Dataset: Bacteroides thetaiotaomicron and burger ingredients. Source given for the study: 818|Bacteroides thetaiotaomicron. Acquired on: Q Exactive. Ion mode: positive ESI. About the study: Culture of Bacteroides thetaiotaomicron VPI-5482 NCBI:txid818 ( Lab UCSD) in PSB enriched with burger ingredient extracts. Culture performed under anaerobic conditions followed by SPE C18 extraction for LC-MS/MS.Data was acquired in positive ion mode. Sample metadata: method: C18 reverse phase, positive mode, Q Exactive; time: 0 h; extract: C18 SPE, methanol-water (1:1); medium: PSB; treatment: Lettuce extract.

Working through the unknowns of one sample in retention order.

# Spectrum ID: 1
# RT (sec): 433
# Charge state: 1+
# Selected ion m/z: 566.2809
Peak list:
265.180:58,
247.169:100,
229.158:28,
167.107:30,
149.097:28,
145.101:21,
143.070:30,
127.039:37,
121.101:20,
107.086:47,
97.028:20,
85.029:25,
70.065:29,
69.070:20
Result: Fragments with one fitting formula: 167.107 C10H15O2+, 143.070 C7H11O3+, 127.039 C6H7O3+, 107.086 C8H11+, 70.065 C4H8N+. Possible markers: 70.065 (proline immonium). Candidate ion formulas, none certain: C25H44NO13+ (100% of fragment height).

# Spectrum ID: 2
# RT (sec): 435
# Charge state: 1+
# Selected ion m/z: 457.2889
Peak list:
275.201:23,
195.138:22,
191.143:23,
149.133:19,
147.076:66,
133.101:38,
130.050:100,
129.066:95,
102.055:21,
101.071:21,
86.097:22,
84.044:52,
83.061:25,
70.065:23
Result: Fragment formulas: 147.076 C5H11N2O3+, 130.050 C5H8NO3+, 129.066 C5H9N2O2+, 84.044 C4H6NO+. Ion formula probably C23H41N2O7+.

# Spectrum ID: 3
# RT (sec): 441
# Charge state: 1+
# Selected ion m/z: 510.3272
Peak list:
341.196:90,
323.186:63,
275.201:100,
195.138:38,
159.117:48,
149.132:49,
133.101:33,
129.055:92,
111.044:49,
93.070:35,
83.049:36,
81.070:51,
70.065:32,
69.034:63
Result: Fragments with one fitting formula: 149.132 C11H17+, 129.055 C6H9O3+, 111.044 C6H7O2+, 81.070 C6H9+, 69.034 C4H5O+.

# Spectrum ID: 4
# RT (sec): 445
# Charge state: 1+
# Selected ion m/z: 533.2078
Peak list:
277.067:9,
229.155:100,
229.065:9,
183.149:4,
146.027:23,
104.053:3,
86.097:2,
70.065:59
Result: Ion formula probably C22H37N4O7S2+.

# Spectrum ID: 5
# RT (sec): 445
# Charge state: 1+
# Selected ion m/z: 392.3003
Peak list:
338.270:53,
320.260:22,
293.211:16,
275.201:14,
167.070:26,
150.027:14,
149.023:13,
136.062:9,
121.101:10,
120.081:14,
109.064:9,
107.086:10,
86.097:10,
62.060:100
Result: Precursor loses 3 H2O to 338.270. Fragments with one fitting formula: 121.101 C9H13+, 120.081 C8H10N+, 107.086 C8H11+, 86.097 C5H12N+, 62.060 C2H8NO+. Candidate ion formulas, none certain: C20H42NO6+ (85% of fragment height).

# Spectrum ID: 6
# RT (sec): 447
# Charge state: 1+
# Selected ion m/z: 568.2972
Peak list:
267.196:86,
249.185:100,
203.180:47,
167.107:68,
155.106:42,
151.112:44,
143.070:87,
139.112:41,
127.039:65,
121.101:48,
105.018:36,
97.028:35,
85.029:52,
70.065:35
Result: Candidate ion formulas, none certain: C25H46NO13+ (100% of fragment height). Under C25H46NO13+: peaks explained: 267.196 C16H27O3+, 249.185 C16H25O2+, 167.107 C10H15O2+, 143.070 C7H11O3+, 127.039 C6H7O3+, 85.029 C4H5O2+.

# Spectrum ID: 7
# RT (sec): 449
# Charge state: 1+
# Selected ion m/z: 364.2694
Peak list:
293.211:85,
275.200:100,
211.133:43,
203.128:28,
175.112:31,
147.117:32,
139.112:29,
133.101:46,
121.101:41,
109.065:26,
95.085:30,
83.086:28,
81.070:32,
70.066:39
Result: Ion formula probably C18H38NO6+.

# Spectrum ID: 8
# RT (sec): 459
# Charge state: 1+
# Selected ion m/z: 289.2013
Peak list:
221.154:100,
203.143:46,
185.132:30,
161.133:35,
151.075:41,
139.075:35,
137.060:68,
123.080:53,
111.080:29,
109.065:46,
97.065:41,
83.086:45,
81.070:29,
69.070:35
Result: Ion formula probably C15H29O5+. This ion alone may not settle the call.

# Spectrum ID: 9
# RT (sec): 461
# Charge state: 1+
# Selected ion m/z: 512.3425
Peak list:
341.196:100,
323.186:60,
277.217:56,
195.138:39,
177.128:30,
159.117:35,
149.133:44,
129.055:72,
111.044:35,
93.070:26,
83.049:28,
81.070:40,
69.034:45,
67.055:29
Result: Fragments with one fitting formula: 159.117 C12H15+, 149.133 C11H17+, 129.055 C6H9O3+, 81.070 C6H9+, 69.034 C4H5O+.

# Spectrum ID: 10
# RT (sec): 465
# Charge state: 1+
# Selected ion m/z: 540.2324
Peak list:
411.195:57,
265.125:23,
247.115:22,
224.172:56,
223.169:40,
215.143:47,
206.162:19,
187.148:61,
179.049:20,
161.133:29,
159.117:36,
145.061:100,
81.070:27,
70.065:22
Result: Fragments with one fitting formula: 161.133 C12H17+, 159.117 C12H15+, 145.061 C5H9N2O3+, 81.070 C6H9+, 70.065 C4H8N+. Possible markers: 70.065 (proline immonium).

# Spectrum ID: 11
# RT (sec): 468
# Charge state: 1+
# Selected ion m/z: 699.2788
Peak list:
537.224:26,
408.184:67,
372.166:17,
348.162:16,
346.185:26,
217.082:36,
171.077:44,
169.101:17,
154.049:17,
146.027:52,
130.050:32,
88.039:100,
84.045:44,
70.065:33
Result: Fragments with one fitting formula: 171.077 C7H11N2O3+, 130.050 C5H8NO3+, 88.039 C3H6NO2+, 84.045 C4H6NO+, 70.065 C4H8N+. Possible markers: 84.045 (glutamate or glutamine fragment), 70.065 (proline immonium).

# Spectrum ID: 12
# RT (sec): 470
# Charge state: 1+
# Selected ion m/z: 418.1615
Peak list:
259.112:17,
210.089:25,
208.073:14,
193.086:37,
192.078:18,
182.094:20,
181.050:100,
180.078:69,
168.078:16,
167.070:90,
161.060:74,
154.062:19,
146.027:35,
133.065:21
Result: Candidate ion formulas, none certain: C20H24N3O7+ (94% of fragment height).

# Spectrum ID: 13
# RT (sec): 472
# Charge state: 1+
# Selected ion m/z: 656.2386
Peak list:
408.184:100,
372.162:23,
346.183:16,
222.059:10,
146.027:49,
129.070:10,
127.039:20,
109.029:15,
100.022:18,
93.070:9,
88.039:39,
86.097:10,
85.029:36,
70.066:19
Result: Fragments with one fitting formula: 127.039 C6H7O3+, 109.029 C6H5O2+, 88.039 C3H6NO2+, 85.029 C4H5O2+, 70.066 C4H8N+. Possible markers: 70.066 (proline immonium).

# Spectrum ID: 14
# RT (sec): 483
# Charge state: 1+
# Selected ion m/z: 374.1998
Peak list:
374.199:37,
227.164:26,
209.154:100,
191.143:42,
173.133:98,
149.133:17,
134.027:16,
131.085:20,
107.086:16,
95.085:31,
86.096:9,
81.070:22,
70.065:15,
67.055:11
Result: Candidate ion formulas, none certain: C18H32NO5S+ (97% of fragment height). Top candidate: [M+H]+ of C18H31NO5S. Under C18H32NO5S+: main product ions: 227.164 C13H23O3+, 209.154 C13H21O2+, 191.143 C13H19O+, 173.133 C13H17+, 95.085 C7H11+, 81.070 C6H9+.

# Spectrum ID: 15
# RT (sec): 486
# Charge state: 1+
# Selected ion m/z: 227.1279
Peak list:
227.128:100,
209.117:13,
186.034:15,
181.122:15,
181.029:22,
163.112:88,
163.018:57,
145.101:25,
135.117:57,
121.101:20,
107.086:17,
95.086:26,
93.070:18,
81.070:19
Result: Precursor loses CH2O2 to 181.122, CH2O2 + H2O to 163.112, C5H8O4 to 95.086, C6H10O4 to 81.070. Likely formula C12H18O4 ([M+H]+, ion C12H19O4+).

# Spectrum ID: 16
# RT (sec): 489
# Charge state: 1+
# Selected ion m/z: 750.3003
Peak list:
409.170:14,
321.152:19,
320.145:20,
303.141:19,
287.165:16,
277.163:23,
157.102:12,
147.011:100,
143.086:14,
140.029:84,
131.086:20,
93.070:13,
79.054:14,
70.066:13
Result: Fragments with one fitting formula: 143.086 C11H11+, 131.086 C10H11+, 93.070 C7H9+, 79.054 C6H7+, 70.066 C4H8N+.

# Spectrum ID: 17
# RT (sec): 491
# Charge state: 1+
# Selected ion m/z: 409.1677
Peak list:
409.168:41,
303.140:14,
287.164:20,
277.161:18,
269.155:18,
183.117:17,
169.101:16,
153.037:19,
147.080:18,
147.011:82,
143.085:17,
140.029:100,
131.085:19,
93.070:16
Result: Fragments with one fitting formula: 169.101 C13H13+, 143.085 C11H11+, 131.085 C10H11+, 93.070 C7H9+.

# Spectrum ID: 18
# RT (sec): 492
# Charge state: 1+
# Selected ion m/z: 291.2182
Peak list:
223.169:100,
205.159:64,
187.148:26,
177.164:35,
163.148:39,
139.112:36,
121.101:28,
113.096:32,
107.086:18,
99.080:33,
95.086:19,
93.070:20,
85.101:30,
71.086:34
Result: Fragments with one fitting formula: 113.096 C7H13O+, 99.080 C6H11O+, 85.101 C6H13+, 71.086 C5H11+. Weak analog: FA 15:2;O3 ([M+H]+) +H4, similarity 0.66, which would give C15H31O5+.

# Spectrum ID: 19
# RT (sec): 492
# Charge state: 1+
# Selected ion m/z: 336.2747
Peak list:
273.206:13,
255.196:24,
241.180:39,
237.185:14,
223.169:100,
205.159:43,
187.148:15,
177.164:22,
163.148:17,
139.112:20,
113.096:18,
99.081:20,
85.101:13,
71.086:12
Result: Likely formula C17H34O5 ([M+NH4]+, ion C17H38NO5+).

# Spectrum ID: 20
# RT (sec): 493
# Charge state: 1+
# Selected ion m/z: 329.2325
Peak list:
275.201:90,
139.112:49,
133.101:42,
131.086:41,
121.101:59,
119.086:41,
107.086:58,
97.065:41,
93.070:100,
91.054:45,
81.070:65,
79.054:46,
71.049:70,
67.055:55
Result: Precursor loses 3 H2O to 275.201. Likely formula C18H32O5 ([M+H]+, ion C18H33O5+).

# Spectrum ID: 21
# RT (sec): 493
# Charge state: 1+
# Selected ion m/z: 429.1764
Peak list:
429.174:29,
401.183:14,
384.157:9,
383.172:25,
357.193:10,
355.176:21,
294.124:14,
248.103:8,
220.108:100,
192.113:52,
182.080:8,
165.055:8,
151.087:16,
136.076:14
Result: Precursor loses CH2O2 to 383.172, C2H2O3 to 355.176. Ion formula probably C21H25N4O6+.

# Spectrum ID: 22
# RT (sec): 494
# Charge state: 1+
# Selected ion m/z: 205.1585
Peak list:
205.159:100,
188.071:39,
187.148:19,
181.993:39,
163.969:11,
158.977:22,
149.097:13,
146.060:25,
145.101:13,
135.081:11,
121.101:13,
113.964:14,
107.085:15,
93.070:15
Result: Precursor loses H2O to 187.148, C4H8 to 149.097. Peaks explained: 187.148 C14H19+, 121.101 C9H13+, 107.085 C8H11+, 93.070 C7H9+. The ion is C14H21O+.

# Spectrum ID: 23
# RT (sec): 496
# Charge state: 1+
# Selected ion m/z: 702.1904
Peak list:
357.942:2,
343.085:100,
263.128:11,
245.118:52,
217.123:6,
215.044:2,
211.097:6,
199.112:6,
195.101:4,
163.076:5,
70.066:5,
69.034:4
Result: Likely formula C15H18O7S ([2M+NH4]+, ion C30H40NO14S2+). This ion alone may not settle the call.

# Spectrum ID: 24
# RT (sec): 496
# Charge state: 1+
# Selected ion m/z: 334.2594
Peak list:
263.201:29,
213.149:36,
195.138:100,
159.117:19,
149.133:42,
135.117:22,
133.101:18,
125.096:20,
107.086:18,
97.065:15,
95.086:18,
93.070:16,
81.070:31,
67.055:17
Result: The ion is C17H36NO5+.

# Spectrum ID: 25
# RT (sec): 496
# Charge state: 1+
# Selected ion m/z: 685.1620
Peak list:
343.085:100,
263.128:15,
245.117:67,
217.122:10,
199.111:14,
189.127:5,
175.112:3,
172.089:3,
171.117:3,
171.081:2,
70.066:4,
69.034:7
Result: Likely formula C15H18O7S ([2M+H]+, ion C30H37O14S2+). This ion alone may not settle the call.

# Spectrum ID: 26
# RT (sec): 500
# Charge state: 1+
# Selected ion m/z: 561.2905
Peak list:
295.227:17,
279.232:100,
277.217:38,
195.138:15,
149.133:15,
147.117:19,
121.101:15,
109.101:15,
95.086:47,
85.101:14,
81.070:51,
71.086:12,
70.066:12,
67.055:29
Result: Fragments with one fitting formula: 147.117 C11H15+, 121.101 C9H13+, 95.086 C7H11+, 81.070 C6H9+, 67.055 C5H7+.

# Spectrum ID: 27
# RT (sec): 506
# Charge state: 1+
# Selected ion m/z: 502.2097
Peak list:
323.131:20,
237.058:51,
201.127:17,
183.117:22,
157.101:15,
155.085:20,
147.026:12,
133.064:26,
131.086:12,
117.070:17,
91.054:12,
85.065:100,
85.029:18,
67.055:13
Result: Fragments with one fitting formula: 157.101 C12H13+, 155.085 C12H11+, 117.070 C9H9+, 85.065 C5H9O+, 85.029 C4H5O2+. Candidate ion formulas, none certain: C23H36NO9S+ (97% of fragment height).

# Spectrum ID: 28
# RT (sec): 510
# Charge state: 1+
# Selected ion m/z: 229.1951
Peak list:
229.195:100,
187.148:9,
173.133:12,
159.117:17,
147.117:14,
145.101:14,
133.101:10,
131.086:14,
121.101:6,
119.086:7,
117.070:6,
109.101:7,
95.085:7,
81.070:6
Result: Precursor loses C3H6 to 187.148, C4H8 to 173.133. Fragments with one fitting formula: 173.133 C13H17+, 159.117 C12H15+, 147.117 C11H15+, 145.101 C11H13+, 131.086 C10H11+.

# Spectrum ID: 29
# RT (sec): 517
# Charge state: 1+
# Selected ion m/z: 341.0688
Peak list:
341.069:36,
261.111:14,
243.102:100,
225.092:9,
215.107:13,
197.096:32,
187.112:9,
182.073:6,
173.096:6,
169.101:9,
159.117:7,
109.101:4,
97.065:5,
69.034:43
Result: Precursor loses SO3 to 261.111. Likely formula C15H16O7S ([M+H]+, ion C15H17O7S+).
Chance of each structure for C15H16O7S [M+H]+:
C=C1C(=O)OC2C3C(C)=CC(=O)C3=C(C)CC(OS(=O)(=O)O)C12 (27%)
C=C1C(=O)OC2CC(C)=C3C(=O)C=C(C)C3C(OS(=O)(=O)O)C12 (in silico) (3%)
not listed (70%)
